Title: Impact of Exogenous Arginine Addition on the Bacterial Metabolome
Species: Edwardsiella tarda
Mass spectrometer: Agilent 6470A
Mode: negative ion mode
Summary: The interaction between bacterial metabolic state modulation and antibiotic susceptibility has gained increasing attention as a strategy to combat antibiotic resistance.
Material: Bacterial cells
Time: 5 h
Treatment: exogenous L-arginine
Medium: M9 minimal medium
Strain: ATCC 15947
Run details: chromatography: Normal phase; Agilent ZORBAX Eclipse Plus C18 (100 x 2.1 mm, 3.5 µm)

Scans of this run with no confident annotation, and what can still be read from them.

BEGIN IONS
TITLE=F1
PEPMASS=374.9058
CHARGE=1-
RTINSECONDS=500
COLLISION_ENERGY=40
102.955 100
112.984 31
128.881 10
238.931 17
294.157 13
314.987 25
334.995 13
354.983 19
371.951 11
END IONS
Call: Reads as salt cluster ion (C5H5O10ClNa5-). A better scan would help confirm this.

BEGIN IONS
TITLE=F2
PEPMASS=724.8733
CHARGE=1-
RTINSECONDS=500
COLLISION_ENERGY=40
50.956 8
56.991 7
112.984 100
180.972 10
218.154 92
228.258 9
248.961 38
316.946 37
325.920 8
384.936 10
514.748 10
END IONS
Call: Reads as salt cluster ion (C11H7O18F6Na8-).

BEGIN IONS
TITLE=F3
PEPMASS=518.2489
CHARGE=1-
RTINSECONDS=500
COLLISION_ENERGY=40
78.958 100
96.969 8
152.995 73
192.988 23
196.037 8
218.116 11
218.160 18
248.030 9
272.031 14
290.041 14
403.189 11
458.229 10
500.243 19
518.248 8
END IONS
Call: A weak lead: LPS 16:0, C22H44NO9P, [M+Na-2H]-. This ion alone may not settle the call.

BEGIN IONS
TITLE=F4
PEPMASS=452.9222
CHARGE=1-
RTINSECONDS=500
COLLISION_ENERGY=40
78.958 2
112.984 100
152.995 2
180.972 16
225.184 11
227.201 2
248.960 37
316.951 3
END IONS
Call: Reads as salt cluster ion (C7H7O14Na6-).

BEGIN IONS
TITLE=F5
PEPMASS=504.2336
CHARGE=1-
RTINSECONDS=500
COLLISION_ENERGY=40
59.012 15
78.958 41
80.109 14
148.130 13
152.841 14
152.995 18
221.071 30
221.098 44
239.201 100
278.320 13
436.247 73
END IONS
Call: Best ion formula, uncertain: C21H40NNaO9P-. This ion alone may not settle the call.

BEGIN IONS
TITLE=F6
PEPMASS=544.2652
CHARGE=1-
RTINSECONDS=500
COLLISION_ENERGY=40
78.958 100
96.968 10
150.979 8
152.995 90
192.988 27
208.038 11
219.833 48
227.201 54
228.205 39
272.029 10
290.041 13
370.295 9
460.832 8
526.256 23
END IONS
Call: Likely the lipid LPS 18:1 (C24H46NO9P, [M+Na-2H]-). This ion alone may not settle the call. The spectrum may be mixed.

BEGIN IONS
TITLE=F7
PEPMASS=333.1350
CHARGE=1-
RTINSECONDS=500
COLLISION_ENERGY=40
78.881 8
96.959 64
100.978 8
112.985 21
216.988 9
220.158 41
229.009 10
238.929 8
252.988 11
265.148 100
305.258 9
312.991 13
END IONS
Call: [M-H+HCOONa]- of C12H26O4S; a weak lead is Dodecyl sulfate, CCCCCCCCCCCCOS(=O)(=O)O or something close to it. This ion alone may not settle the call. The spectrum may be mixed.

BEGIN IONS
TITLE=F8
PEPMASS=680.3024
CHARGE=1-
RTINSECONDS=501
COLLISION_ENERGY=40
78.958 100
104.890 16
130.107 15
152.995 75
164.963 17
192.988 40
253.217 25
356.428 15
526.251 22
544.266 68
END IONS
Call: Best ion formula, uncertain: C28H52NNaO14P-. This ion alone may not settle the call.

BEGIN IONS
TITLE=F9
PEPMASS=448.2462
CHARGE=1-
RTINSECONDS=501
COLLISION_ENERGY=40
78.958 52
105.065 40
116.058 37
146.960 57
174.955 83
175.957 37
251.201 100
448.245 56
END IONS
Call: Composition C21H39NO7P-; not identified further. A better scan would help confirm this.

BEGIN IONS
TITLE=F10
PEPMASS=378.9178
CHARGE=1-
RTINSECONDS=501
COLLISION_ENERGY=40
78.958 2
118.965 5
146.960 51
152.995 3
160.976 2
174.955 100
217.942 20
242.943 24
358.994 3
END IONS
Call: Likely inorganic or metal-containing ion.

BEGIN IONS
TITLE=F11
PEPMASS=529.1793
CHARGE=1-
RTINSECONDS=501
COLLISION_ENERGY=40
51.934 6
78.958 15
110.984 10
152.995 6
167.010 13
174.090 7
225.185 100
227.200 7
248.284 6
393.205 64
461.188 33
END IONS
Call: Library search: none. Candidate ion formulas, none certain: C24H34O11P- (89% of fragment height); C31H30O6P- (89% of fragment height); C19H34N2O13P- (89% of fragment height).

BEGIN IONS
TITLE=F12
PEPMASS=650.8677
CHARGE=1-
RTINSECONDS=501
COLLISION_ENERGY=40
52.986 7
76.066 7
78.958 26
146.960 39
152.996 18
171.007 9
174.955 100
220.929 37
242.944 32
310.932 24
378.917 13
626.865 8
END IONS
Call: Likely inorganic or metal-containing ion.

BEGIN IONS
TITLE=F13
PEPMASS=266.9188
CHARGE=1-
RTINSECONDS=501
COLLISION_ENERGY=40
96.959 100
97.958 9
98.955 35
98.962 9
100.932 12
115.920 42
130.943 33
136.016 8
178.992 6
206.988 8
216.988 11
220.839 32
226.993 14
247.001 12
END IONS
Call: Likely inorganic or metal-containing ion. The spectrum may be mixed.

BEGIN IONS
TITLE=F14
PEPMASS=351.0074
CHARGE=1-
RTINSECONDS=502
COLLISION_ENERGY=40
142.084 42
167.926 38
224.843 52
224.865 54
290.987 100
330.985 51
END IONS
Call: Likely inorganic or metal-containing ion.

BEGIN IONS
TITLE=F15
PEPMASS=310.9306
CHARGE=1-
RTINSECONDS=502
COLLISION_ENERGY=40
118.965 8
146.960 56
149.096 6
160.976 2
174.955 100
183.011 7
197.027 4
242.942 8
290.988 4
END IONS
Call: Likely inorganic or metal-containing ion.

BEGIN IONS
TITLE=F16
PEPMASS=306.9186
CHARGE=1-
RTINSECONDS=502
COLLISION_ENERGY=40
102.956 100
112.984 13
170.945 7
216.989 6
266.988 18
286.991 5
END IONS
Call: Likely inorganic or metal-containing ion.

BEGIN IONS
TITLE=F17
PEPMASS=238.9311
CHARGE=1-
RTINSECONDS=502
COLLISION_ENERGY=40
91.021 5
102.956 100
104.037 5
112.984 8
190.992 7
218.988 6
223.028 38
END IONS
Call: Reads as salt cluster ion (C3H3O6ClNa3-).

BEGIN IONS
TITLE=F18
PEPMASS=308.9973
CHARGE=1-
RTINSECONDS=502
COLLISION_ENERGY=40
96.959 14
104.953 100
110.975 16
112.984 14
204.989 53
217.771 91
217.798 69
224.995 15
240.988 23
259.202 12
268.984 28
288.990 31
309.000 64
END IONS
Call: Fragment formulas: 288.990 C12H2F5O3-, 112.984 C2F3O2-. Best ion formula, uncertain: C12H3F6O3-. Some main peaks are unassigned, so the spectrum may be mixed. The spectrum may be mixed.

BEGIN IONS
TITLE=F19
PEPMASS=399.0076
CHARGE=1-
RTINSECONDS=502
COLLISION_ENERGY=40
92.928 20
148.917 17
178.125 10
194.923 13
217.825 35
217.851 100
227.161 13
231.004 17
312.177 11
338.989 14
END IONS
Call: Likely inorganic or metal-containing ion. The spectrum may be mixed.

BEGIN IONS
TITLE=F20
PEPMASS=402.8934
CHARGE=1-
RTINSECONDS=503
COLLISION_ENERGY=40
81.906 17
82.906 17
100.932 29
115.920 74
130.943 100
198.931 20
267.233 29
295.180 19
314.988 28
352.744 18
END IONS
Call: Likely inorganic or metal-containing ion. The spectrum may be mixed.

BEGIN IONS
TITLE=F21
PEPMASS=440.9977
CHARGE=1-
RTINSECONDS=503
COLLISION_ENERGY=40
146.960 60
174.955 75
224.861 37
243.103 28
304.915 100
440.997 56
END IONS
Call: Likely inorganic or metal-containing ion. The spectrum may be mixed.

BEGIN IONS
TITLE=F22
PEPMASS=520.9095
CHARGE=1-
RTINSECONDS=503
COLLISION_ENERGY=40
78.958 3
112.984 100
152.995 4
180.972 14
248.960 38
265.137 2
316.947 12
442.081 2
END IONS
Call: Likely inorganic or metal-containing ion.

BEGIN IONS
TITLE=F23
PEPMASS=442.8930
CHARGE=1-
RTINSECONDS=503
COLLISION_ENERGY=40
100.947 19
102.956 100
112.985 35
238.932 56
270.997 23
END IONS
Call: Likely inorganic or metal-containing ion.

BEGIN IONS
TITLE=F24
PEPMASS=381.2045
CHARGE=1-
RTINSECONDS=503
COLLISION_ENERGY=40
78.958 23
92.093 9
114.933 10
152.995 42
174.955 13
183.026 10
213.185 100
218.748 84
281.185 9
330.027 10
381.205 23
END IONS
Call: A weak lead: LPA 14:0, C17H35O7P, [M-H]-. A better scan would help confirm this. The spectrum may be mixed.

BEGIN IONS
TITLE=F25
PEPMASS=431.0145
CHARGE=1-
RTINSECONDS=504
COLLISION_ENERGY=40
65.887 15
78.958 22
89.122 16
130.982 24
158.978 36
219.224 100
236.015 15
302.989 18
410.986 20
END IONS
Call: Likely inorganic or metal-containing ion. A better scan would help confirm this. The spectrum may be mixed.

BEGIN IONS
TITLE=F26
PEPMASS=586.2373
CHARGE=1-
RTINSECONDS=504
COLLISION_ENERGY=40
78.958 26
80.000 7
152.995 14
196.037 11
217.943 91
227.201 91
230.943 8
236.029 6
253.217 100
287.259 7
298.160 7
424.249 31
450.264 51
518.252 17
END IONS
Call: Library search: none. Candidate ion formulas, none certain: C27H41NO11P- (97% of fragment height). The spectrum may be mixed.

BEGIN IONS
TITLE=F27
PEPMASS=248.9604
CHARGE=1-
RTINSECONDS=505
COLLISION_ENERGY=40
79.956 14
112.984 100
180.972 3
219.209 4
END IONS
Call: Likely inorganic or metal-containing ion.

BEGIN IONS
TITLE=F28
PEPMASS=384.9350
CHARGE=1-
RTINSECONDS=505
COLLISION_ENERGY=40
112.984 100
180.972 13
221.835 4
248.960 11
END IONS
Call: Reads as salt cluster ion (C6O6F9Na2-).

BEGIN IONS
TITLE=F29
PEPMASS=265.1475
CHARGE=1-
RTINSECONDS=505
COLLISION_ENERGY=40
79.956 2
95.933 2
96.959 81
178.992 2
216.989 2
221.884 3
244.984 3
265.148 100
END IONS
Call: [M-H]- of C12H26O4S; probably Dodecyl sulfate, CCCCCCCCCCCCOS(=O)(=O)O or a near isomer.
Structure candidates for C12H26O4S [M-H]-, most likely first: Dodecyl sulfate, CCCCCCCCCCCCOS(=O)(=O)O (0.89) | none of these (0.11)
